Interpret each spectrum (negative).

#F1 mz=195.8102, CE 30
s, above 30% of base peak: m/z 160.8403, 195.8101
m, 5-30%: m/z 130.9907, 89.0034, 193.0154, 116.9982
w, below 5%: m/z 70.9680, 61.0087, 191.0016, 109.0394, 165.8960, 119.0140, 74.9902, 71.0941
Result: Reads as inorganic or metal-containing ion. The spectrum may be mixed. RT 4.7 min.

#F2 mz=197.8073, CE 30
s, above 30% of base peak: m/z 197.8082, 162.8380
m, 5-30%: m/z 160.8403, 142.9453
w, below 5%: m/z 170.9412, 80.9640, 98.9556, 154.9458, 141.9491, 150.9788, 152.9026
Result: Reads as inorganic or metal-containing ion. RT 5.2 min.

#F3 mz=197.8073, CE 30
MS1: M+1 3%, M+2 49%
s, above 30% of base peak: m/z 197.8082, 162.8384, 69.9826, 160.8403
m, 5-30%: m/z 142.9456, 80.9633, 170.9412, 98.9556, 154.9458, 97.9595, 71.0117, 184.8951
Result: Reads as inorganic or metal-containing ion. RT 5.0 min.

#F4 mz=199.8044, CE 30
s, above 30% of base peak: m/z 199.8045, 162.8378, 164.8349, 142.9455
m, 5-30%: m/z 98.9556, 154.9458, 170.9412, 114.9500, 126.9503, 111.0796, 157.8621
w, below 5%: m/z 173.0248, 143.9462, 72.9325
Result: Reads as inorganic or metal-containing ion. RT 4.9 min.

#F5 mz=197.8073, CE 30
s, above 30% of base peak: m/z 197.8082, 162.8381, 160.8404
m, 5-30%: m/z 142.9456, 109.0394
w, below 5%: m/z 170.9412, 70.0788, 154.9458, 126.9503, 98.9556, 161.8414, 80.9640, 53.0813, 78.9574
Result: Reads as inorganic or metal-containing ion. RT 4.6 min.

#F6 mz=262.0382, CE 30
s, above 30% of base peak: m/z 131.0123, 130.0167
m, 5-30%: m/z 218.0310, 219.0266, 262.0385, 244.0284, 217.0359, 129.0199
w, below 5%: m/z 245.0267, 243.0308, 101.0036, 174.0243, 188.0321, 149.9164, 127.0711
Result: Reads as metal adduct ion. RT 4.8 min.

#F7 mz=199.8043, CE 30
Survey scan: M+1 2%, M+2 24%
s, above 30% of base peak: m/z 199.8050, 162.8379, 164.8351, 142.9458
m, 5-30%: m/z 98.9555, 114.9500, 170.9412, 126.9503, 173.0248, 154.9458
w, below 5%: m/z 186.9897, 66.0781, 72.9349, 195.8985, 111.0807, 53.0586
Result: Reads as inorganic or metal-containing ion. RT 4.7 min.

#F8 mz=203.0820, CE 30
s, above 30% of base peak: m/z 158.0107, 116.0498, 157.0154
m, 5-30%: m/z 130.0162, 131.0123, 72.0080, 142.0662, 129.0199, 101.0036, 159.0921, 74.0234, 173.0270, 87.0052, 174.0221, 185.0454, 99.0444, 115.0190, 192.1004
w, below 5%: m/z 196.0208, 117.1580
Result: Formula candidates: C11H11N2O2- (score 0.44, explains 49%). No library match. RT 5.1 min.

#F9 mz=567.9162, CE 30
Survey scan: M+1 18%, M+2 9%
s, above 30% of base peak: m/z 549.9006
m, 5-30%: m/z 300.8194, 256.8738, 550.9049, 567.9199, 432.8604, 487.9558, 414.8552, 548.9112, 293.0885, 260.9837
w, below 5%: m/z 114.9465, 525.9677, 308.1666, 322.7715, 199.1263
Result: Reads as inorganic or metal-containing ion. RT 4.6 min.

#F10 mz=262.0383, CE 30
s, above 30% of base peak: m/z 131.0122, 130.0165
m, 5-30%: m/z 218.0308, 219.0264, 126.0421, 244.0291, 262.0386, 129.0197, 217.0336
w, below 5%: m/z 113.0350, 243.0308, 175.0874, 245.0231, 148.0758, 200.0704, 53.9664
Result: Reads as metal adduct ion. RT 5.4 min.

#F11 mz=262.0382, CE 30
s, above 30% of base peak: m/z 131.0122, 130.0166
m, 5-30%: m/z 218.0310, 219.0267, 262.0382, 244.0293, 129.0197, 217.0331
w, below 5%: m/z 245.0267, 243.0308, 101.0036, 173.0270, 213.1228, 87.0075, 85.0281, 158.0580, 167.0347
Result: Reads as metal adduct ion. RT 5.5 min.

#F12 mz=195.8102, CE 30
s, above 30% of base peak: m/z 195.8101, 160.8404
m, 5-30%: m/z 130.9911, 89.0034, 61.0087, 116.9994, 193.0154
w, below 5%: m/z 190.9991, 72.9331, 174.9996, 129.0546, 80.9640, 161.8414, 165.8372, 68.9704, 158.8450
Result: Reads as inorganic or metal-containing ion. The spectrum may be mixed. RT 5.1 min.

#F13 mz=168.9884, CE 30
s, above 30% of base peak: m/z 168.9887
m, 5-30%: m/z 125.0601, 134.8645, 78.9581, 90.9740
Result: Reads as inorganic or metal-containing ion. RT 5.1 min.

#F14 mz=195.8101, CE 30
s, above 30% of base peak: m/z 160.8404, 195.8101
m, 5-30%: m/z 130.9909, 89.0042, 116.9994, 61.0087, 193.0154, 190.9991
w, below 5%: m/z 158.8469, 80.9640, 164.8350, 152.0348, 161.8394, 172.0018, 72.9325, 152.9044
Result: Reads as inorganic or metal-containing ion. The spectrum may be mixed. RT 5.4 min.

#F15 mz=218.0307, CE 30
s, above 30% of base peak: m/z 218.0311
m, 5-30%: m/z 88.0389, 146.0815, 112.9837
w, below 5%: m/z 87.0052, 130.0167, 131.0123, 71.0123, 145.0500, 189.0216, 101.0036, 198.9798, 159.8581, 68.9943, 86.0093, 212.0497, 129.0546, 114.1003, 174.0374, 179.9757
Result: No formula scored well. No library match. RT 4.9 min.

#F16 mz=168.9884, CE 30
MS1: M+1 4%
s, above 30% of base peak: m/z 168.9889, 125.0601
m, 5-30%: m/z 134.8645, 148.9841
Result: Reads as inorganic or metal-containing ion. A better scan would help confirm this. RT 5.5 min.

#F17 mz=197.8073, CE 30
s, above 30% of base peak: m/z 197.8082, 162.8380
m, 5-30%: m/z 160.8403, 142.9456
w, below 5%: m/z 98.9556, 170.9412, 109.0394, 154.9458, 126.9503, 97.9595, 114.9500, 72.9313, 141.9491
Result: Reads as inorganic or metal-containing ion. RT 4.8 min.

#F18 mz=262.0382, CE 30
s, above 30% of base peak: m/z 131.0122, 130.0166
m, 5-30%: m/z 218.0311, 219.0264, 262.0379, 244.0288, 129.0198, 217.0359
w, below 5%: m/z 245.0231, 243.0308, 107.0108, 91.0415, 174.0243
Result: Reads as metal adduct ion. RT 5.2 min.

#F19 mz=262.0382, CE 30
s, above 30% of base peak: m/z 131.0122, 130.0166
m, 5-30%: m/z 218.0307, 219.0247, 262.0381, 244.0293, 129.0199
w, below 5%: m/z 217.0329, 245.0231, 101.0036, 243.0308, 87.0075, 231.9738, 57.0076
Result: Reads as metal adduct ion. RT 4.6 min.

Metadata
Organism: Homo sapiens
Acquired on: Agilent 6545 QTOF
Preparation in this study: Cells washed with PBS, extracted with ice-cold 80% methanol by freeze-thaw cycles, lyophilized; reversed-phase C18 LC with Agilent 6545 QTOF, m/z 100-1200, DDA MS/MS.
Genotype: control (empty vector)
Material: breast cancer cells
Strain: MDA-MB-231
Extract: 80% methanol
This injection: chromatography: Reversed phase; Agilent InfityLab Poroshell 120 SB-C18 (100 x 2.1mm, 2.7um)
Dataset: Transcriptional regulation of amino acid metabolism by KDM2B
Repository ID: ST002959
